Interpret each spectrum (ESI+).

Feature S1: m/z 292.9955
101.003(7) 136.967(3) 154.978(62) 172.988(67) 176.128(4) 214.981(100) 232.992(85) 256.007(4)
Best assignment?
Tentative composition C8H11KN2NaO4S+. Another ion of the same compound would help confirm this. Elutes at 26 s.

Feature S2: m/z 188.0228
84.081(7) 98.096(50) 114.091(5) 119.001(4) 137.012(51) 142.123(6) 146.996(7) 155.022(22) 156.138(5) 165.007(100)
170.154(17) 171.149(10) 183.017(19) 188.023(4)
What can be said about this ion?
Probably not a sample metabolite as such: calcium adduct ion, CaC5H10NO4+. Confidence 0.95. Elutes at 29 s.

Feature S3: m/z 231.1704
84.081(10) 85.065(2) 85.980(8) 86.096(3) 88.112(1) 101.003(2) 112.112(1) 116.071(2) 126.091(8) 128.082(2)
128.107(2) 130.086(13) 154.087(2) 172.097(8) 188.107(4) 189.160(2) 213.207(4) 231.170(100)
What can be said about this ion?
Ion C11H23N2O3+, likely [M+H]+ of C11H22N2O3; structure open. Class: Carboxylic acids and derivatives. Confidence 0.82. Elutes at 29 s.
Peak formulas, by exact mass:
  84.081 C5H10N+
  85.065 C5H9O+
  86.096 C5H12N+
  88.112 C5H14N+
  112.112 C7H14N+
  116.071 C5H10NO2+
  126.091 C7H12NO+
  128.107 C7H14NO+
  130.086 C6H12NO2+
  154.087 C8H12NO2+
  172.097 C8H14NO3+
  189.160 C9H21N2O2+
  231.170 C11H23N2O3+ (precursor)

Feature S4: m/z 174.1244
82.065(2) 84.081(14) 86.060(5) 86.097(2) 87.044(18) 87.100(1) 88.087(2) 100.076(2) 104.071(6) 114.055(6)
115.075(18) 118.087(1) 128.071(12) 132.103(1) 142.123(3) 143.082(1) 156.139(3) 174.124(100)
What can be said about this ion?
Ion C7H16N3O2+, likely [M+H]+ of C7H15N3O2; structure open. Confidence 0.78. Elutes at 32 s.
Possible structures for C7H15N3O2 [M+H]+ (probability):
  0.20 CN=C(NC)NCCCC(=O)O (in silico)
  0.80 none of these
Peak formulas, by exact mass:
  82.065 C5H8N+
  84.081 C5H10N+
  86.060 C4H8NO+
  86.097 C5H12N+
  87.044 C4H7O2+
  88.087 C3H10N3+
  100.076 C5H10NO+
  104.071 C4H10NO2+
  114.055 C5H8NO2+
  115.075 C6H11O2+
  118.087 C5H12NO2+
  128.071 C6H10NO2+
  132.103 C6H14NO2+
  143.082 C6H11N2O2+
  174.124 C7H16N3O2+ (precursor)

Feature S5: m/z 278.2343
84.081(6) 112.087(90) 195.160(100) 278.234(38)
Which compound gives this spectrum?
Ion C15H28N5+, likely [M+H]+ of C15H27N5; structure open. Confidence 0.73. Elutes at 32 s.
Peak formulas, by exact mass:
  84.081 C5H10N+
  112.087 C5H10N3+
  195.160 C10H19N4+
  278.234 C15H28N5+ (precursor)

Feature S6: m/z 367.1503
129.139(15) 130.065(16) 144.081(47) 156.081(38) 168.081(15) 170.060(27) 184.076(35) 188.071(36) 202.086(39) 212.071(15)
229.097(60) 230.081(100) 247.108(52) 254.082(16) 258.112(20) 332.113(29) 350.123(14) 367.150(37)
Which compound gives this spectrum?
Precursor loses NH3 to 350.123, H2O + NH3 to 332.113. Tentative formulas, best first: C17H23N2O7+ (93% of fragment height). The first would be C17H22N2O7 as [M+H]+. Assuming C17H23N2O7+: fragment formulas: 350.123 C17H20NO7+, 332.113 C17H18NO6+, 258.112 C15H16NO3+, 254.082 C15H12NO3+, 247.108 C13H15N2O3+, 230.081 C13H12NO3+, 229.097 C13H13N2O2+, 202.086 C12H12NO2+, 188.071 C11H10NO2+, 184.076 C12H10NO+, 170.060 C11H8NO+, 168.081 C12H10N+, 156.081 C11H10N+, 144.081 C10H10N+, 130.065 C9H8N+, 129.139 C7H17N2+. Elutes at 32 s.

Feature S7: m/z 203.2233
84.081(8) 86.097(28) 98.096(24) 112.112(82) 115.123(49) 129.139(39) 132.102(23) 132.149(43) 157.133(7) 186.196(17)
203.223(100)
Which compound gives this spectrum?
The ion is C10H27N4+. Class: Organonitrogen compounds. Confidence 1.00. Elutes at 33 s.
Peak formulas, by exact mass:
  84.081 C5H10N+
  86.097 C5H12N+
  98.096 C6H12N+
  115.123 C6H15N2+
  129.139 C7H17N2+
  132.149 C6H18N3+
  186.196 C10H24N3+
  203.223 C10H27N4+ (precursor)

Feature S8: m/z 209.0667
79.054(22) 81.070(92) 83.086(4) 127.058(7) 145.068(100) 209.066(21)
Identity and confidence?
Ion C8H17O2S2+, likely [M+H]+ of C8H16O2S2; structure open. Confidence 0.74. Elutes at 37 s.
Peak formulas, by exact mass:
  79.054 C6H7+
  81.070 C6H9+
  83.086 C6H11+
  127.058 C7H11S+
  145.068 C7H13OS+
  209.066 C8H17O2S2+ (precursor)

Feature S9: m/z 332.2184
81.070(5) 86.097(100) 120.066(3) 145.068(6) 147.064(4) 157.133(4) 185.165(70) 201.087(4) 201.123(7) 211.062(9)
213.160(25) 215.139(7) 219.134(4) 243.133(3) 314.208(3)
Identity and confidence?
Tentatively Leu-Val-Thr, CC(C)CC(N)C(=O)NC(C(=O)NC(C(=O)O)C(C)O)C(C)C or a related isomer (C15H29N3O5, [M+H]+). Confidence 0.50. Elutes at 37 s.
Possible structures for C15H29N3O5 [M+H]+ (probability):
  0.09 Leu-Val-Thr, CC(C)CC(N)C(=O)NC(C(=O)NC(C(=O)O)C(C)O)C(C)C
  0.05 Val-Leu-Thr, CC(C)CC(NC(=O)C(N)C(C)C)C(=O)NC(C(=O)O)C(C)O
  0.04 Ile-Val-Thr, CCC(C)C(N)C(=O)NC(C(=O)NC(C(=O)O)C(C)O)C(C)C
  0.82 none of these
Peak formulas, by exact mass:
  81.070 C6H9+
  86.097 C5H12N+
  185.165 C10H21N2O+
  201.123 C9H17N2O3+
  213.160 C11H21N2O2+
  215.139 C10H19N2O3+
  219.134 C9H19N2O4+

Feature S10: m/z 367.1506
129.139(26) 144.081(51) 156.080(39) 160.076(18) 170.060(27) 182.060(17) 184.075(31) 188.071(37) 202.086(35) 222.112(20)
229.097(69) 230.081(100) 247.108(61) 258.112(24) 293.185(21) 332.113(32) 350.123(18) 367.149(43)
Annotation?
Precursor loses NH3 to 350.123, H2O + NH3 to 332.113. Tentative formulas, best first: C17H23N2O7+ (96% of fragment height). Assuming C17H23N2O7+: fragments: 350.123 C17H20NO7+, 332.113 C17H18NO6+, 258.112 C15H16NO3+, 247.108 C13H15N2O3+, 230.081 C13H12NO3+, 229.097 C13H13N2O2+, 222.112 C12H16NO3+, 202.086 C12H12NO2+, 188.071 C11H10NO2+, 184.075 C12H10NO+, 182.060 C12H8NO+, 170.060 C11H8NO+, 160.076 C10H10NO+, 156.080 C11H10N+, 144.081 C10H10N+, 129.139 C7H17N2+. Elutes at 38 s.

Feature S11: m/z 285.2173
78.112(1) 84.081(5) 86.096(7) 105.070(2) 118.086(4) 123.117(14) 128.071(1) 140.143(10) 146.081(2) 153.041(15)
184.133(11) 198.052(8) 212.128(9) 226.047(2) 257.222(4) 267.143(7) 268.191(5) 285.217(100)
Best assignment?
Tentative composition C15H29N2O3+. A better scan would help confirm this. Confidence 0.78. Elutes at 39 s.
Peak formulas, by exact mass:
  84.081 C5H10N+
  86.096 C5H12N+
  105.070 C8H9+
  118.086 C5H12NO2+
  123.117 C9H15+
  128.071 C6H10NO2+
  140.143 C9H18N+
  146.081 C6H12NO3+
  184.133 C10H18NO2+
  212.128 C11H18NO3+
  257.222 C14H29N2O2+
  268.191 C15H26NO3+
  285.217 C15H29N2O3+ (precursor)

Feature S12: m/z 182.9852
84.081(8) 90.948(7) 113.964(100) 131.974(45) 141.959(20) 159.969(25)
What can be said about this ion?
Reads as inorganic or metal-containing ion. Confidence 0.80. Elutes at 42 s.

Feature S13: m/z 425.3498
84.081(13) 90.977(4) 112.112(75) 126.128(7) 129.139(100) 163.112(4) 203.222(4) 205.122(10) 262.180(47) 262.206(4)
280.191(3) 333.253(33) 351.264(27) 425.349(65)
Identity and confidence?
Fragments with one fitting formula: 129.139 C7H17N2+, 126.128 C8H16N+, 112.112 C7H14N+, 84.081 C5H10N+. Tentative formulas, best first: C21H50N2O4P+ (77% of fragment height); C23H45N4O3+ (77% of fragment height). Elutes at 42 s.

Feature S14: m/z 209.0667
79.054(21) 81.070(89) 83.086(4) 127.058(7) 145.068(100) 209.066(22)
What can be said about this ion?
Ion C8H17O2S2+, likely [M+H]+ of C8H16O2S2; structure open. Confidence 0.73. Elutes at 42 s.
Peak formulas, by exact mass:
  79.054 C6H7+
  81.070 C6H9+
  83.086 C6H11+
  127.058 C7H11S+
  145.068 C7H13OS+
  209.066 C8H17O2S2+ (precursor)

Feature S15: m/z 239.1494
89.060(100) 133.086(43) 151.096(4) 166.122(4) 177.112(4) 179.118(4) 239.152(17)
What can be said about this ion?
Likely pentaethylene glycol, OCCOCCOCCOCCOCCO (C10H22O6, [M+H]+). Class: Organooxygen compounds. Confidence 0.90. Elutes at 43 s.
Possible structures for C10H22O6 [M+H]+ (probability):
  0.90 pentaethylene glycol, OCCOCCOCCOCCOCCO
  0.10 none of these
Peak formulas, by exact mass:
  89.060 C4H9O2+
  133.086 C6H13O3+
  177.112 C8H17O4+

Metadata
Sample origin: Tunicata
Mass spectrometer: Q Exactive
Preparation in this study: Frozen tunicate tissue extracted with dichloromethane-methanol (2:1); reverse phase C18 LC, ESI positive, Q Exactive.
Run details: material: tunicate tissue; method: C18 reverse phase, ESI positive, Q Exactive; extract: dichloromethane-methanol (2:1)
Project: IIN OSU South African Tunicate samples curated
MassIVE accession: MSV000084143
